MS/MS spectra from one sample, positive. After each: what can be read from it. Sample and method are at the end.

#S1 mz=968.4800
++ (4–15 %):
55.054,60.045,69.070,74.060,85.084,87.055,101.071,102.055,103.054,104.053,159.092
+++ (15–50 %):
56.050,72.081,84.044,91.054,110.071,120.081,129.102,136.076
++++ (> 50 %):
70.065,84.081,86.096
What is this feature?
Ion formula probably C52H62N11O8+. Retention 322 s.

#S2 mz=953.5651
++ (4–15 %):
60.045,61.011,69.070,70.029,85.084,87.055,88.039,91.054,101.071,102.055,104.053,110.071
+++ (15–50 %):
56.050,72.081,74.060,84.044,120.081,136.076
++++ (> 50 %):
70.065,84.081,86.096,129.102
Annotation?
Fragments with one fitting formula: 110.071 C5H8N3+, 86.096 C5H12N+, 84.081 C5H10N+, 84.044 C4H6NO+, 74.060 C3H8NO+, 72.081 C4H10N+, 70.065 C4H8N+, 56.050 C3H6N+. Possible markers: 86.096 (leucine or isoleucine immonium), 84.081 (lysine or pipecolate immonium), 84.044 (glutamate or glutamine fragment). Retention 325 s.

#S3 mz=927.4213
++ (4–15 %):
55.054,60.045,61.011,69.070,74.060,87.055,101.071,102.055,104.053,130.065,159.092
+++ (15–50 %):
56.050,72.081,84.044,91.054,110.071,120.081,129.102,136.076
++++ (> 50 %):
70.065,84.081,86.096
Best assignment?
Fragments with one fitting formula: 110.071 C5H8N3+, 91.054 C7H7+, 86.096 C5H12N+, 84.081 C5H10N+, 84.044 C4H6NO+, 72.081 C4H10N+, 70.065 C4H8N+, 56.050 C3H6N+. Possible markers: 110.071 (histidine immonium), 91.054 (benzyl or tropylium), 86.096 (leucine or isoleucine immonium). Retention 306 s.

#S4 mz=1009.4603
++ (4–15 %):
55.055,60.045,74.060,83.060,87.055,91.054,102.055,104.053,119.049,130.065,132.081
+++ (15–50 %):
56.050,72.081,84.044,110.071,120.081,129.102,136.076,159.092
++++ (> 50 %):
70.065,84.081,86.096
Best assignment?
Fragments with one fitting formula: 159.092 C10H11N2+, 110.071 C5H8N3+, 86.096 C5H12N+, 84.081 C5H10N+, 84.044 C4H6NO+, 72.081 C4H10N+, 70.065 C4H8N+, 56.050 C3H6N+. Possible markers: 159.092 (tryptophan immonium), 110.071 (histidine immonium), 86.096 (leucine or isoleucine immonium). Retention 311 s.

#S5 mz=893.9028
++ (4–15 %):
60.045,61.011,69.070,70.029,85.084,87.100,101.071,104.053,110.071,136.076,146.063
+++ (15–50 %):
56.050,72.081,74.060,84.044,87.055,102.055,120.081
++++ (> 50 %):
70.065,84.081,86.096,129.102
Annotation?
Fragments with one fitting formula: 87.055 C3H7N2O+, 86.096 C5H12N+, 84.081 C5H10N+, 84.044 C4H6NO+, 74.060 C3H8NO+, 72.081 C4H10N+, 70.065 C4H8N+, 56.050 C3H6N+. Possible markers: 86.096 (leucine or isoleucine immonium), 84.081 (lysine or pipecolate immonium), 84.044 (glutamate or glutamine fragment). Retention 324 s.

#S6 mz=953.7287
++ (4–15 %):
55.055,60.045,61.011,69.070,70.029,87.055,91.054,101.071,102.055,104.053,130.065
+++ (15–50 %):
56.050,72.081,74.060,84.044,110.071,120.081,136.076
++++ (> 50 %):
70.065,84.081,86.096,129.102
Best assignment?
Fragments with one fitting formula: 110.071 C5H8N3+, 86.096 C5H12N+, 84.081 C5H10N+, 84.044 C4H6NO+, 74.060 C3H8NO+, 72.081 C4H10N+, 70.065 C4H8N+, 56.050 C3H6N+. Possible markers: 110.071 (histidine immonium), 86.096 (leucine or isoleucine immonium), 84.081 (lysine or pipecolate immonium). Retention 314 s.

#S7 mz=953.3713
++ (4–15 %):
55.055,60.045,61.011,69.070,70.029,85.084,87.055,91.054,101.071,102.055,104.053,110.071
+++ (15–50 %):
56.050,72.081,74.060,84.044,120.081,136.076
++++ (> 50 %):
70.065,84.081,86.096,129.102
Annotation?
Fragments with one fitting formula: 110.071 C5H8N3+, 86.096 C5H12N+, 84.081 C5H10N+, 84.044 C4H6NO+, 74.060 C3H8NO+, 72.081 C4H10N+, 70.065 C4H8N+, 56.050 C3H6N+. Possible markers: 86.096 (leucine or isoleucine immonium), 84.081 (lysine or pipecolate immonium), 84.044 (glutamate or glutamine fragment). Retention 326 s.

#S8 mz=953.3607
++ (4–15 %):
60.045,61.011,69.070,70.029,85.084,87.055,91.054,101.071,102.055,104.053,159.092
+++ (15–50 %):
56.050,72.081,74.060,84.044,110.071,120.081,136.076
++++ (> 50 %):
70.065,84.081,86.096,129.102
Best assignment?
Fragments with one fitting formula: 110.071 C5H8N3+, 86.096 C5H12N+, 84.081 C5H10N+, 84.044 C4H6NO+, 74.060 C3H8NO+, 72.081 C4H10N+, 70.065 C4H8N+, 56.050 C3H6N+. Possible markers: 110.071 (histidine immonium), 86.096 (leucine or isoleucine immonium), 84.081 (lysine or pipecolate immonium). Retention 320 s.

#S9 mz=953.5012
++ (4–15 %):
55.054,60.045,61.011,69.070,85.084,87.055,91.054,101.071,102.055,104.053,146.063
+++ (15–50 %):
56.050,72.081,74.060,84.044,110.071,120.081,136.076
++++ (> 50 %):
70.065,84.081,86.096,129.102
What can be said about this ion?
Fragments with one fitting formula: 110.071 C5H8N3+, 86.096 C5H12N+, 84.081 C5H10N+, 84.044 C4H6NO+, 74.060 C3H8NO+, 72.081 C4H10N+, 70.065 C4H8N+, 56.050 C3H6N+. Possible markers: 110.071 (histidine immonium), 86.096 (leucine or isoleucine immonium), 84.081 (lysine or pipecolate immonium). Retention 323 s.

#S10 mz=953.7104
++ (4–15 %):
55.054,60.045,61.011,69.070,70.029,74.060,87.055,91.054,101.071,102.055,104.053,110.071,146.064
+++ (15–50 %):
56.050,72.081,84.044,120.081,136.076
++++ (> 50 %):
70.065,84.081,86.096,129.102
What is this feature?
Fragments with one fitting formula: 87.055 C3H7N2O+, 86.096 C5H12N+, 84.081 C5H10N+, 84.044 C4H6NO+, 74.060 C3H8NO+, 72.081 C4H10N+, 70.065 C4H8N+, 56.050 C3H6N+. Possible markers: 86.096 (leucine or isoleucine immonium), 84.081 (lysine or pipecolate immonium), 84.044 (glutamate or glutamine fragment). Retention 329 s.

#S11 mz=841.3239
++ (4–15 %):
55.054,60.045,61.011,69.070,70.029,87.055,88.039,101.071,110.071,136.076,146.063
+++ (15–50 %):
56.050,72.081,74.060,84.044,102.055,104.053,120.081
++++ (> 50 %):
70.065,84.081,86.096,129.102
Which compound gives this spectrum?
Fragments with one fitting formula: 102.055 C4H8NO2+, 86.096 C5H12N+, 84.081 C5H10N+, 84.044 C4H6NO+, 74.060 C3H8NO+, 72.081 C4H10N+, 70.065 C4H8N+, 56.050 C3H6N+. Possible markers: 86.096 (leucine or isoleucine immonium), 84.081 (lysine or pipecolate immonium), 84.044 (glutamate or glutamine fragment). Retention 323 s.

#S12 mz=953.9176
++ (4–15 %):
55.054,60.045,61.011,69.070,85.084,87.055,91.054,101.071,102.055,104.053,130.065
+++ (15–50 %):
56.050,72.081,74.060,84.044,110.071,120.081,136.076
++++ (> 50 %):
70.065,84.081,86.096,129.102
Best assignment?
Fragments with one fitting formula: 110.071 C5H8N3+, 86.096 C5H12N+, 84.081 C5H10N+, 84.044 C4H6NO+, 74.060 C3H8NO+, 72.081 C4H10N+, 70.065 C4H8N+, 56.050 C3H6N+. Possible markers: 110.071 (histidine immonium), 86.096 (leucine or isoleucine immonium), 84.081 (lysine or pipecolate immonium). Retention 315 s.

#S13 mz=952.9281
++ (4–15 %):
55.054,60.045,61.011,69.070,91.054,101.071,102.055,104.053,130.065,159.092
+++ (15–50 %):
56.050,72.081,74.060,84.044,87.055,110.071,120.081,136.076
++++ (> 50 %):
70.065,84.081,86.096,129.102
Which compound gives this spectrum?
Fragments with one fitting formula: 110.071 C5H8N3+, 86.096 C5H12N+, 84.081 C5H10N+, 84.044 C4H6NO+, 74.060 C3H8NO+, 72.081 C4H10N+, 70.065 C4H8N+, 56.050 C3H6N+. Possible markers: 110.071 (histidine immonium), 86.096 (leucine or isoleucine immonium), 84.081 (lysine or pipecolate immonium). Retention 320 s.

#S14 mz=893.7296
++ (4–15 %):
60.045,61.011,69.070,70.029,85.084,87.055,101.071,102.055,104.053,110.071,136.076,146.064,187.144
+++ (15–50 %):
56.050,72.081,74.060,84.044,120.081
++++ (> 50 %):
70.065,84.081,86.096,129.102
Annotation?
Fragments with one fitting formula: 87.055 C3H7N2O+, 86.096 C5H12N+, 84.081 C5H10N+, 84.044 C4H6NO+, 74.060 C3H8NO+, 72.081 C4H10N+, 70.065 C4H8N+, 56.050 C3H6N+. Possible markers: 86.096 (leucine or isoleucine immonium), 84.081 (lysine or pipecolate immonium), 84.044 (glutamate or glutamine fragment). Retention 318 s.

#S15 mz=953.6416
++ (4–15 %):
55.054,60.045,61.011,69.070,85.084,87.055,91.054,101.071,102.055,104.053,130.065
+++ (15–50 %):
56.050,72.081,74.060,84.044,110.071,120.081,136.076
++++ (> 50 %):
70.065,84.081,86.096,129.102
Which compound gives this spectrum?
Fragments with one fitting formula: 110.071 C5H8N3+, 86.096 C5H12N+, 84.081 C5H10N+, 84.044 C4H6NO+, 74.060 C3H8NO+, 72.081 C4H10N+, 70.065 C4H8N+, 56.050 C3H6N+. Possible markers: 110.071 (histidine immonium), 86.096 (leucine or isoleucine immonium), 84.081 (lysine or pipecolate immonium). Retention 307 s.

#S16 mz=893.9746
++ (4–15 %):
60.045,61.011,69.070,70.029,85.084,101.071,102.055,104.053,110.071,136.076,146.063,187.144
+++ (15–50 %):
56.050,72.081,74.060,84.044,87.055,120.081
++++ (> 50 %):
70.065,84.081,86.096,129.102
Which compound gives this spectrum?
Fragments with one fitting formula: 87.055 C3H7N2O+, 86.096 C5H12N+, 84.081 C5H10N+, 84.044 C4H6NO+, 74.060 C3H8NO+, 72.081 C4H10N+, 70.065 C4H8N+, 56.050 C3H6N+. Possible markers: 86.096 (leucine or isoleucine immonium), 84.081 (lysine or pipecolate immonium), 84.044 (glutamate or glutamine fragment). Retention 326 s.

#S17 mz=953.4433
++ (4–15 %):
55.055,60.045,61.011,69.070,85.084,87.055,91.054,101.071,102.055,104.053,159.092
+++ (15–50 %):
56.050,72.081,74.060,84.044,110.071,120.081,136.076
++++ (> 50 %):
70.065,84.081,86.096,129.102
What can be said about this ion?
Fragments with one fitting formula: 110.071 C5H8N3+, 86.096 C5H12N+, 84.081 C5H10N+, 84.044 C4H6NO+, 74.060 C3H8NO+, 72.081 C4H10N+, 70.065 C4H8N+, 56.050 C3H6N+. Possible markers: 110.071 (histidine immonium), 86.096 (leucine or isoleucine immonium), 84.081 (lysine or pipecolate immonium). Retention 319 s.

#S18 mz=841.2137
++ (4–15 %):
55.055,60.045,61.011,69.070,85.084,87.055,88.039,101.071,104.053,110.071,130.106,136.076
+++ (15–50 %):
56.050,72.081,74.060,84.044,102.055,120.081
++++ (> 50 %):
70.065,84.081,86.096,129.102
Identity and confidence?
Fragments with one fitting formula: 102.055 C4H8NO2+, 86.096 C5H12N+, 84.081 C5H10N+, 84.044 C4H6NO+, 74.060 C3H8NO+, 72.081 C4H10N+, 70.065 C4H8N+, 56.050 C3H6N+. Possible markers: 86.096 (leucine or isoleucine immonium), 84.081 (lysine or pipecolate immonium), 84.044 (glutamate or glutamine fragment). Retention 319 s.

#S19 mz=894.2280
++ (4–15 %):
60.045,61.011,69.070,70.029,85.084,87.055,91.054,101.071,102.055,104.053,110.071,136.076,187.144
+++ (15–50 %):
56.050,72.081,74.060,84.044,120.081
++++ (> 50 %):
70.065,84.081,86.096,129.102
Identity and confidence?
Fragments with one fitting formula: 110.071 C5H8N3+, 86.096 C5H12N+, 84.081 C5H10N+, 84.044 C4H6NO+, 74.060 C3H8NO+, 72.081 C4H10N+, 70.065 C4H8N+, 56.050 C3H6N+. Possible markers: 86.096 (leucine or isoleucine immonium), 84.081 (lysine or pipecolate immonium), 84.044 (glutamate or glutamine fragment). Retention 319 s.

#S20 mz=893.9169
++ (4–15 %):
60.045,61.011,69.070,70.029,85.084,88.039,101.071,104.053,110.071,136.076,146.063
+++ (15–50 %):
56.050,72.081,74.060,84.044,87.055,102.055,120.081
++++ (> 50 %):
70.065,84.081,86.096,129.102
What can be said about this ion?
Fragments with one fitting formula: 102.055 C4H8NO2+, 86.096 C5H12N+, 84.081 C5H10N+, 84.044 C4H6NO+, 74.060 C3H8NO+, 72.081 C4H10N+, 70.065 C4H8N+, 56.050 C3H6N+. Possible markers: 86.096 (leucine or isoleucine immonium), 84.081 (lysine or pipecolate immonium), 84.044 (glutamate or glutamine fragment). Retention 327 s.

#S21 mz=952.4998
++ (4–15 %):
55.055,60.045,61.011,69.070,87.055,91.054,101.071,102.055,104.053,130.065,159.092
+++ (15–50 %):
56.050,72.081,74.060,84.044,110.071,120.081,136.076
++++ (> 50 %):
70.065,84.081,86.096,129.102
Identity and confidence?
Fragments with one fitting formula: 110.071 C5H8N3+, 86.096 C5H12N+, 84.081 C5H10N+, 84.044 C4H6NO+, 74.060 C3H8NO+, 72.081 C4H10N+, 70.065 C4H8N+, 56.050 C3H6N+. Possible markers: 110.071 (histidine immonium), 86.096 (leucine or isoleucine immonium), 84.081 (lysine or pipecolate immonium). Retention 316 s.

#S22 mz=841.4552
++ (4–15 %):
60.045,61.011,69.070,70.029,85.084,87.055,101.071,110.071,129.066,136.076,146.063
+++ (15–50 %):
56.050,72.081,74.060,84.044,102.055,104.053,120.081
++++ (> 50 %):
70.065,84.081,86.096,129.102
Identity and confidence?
Fragments with one fitting formula: 102.055 C4H8NO2+, 86.096 C5H12N+, 84.081 C5H10N+, 84.044 C4H6NO+, 74.060 C3H8NO+, 72.081 C4H10N+, 70.065 C4H8N+, 56.050 C3H6N+. Possible markers: 86.096 (leucine or isoleucine immonium), 84.081 (lysine or pipecolate immonium), 84.044 (glutamate or glutamine fragment). Retention 330 s.

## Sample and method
Organism: Mus musculus
Acquired on: Q Exactive
Run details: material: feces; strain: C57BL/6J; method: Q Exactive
Study: Hyperglycemic Gut Antibiotic Resilience
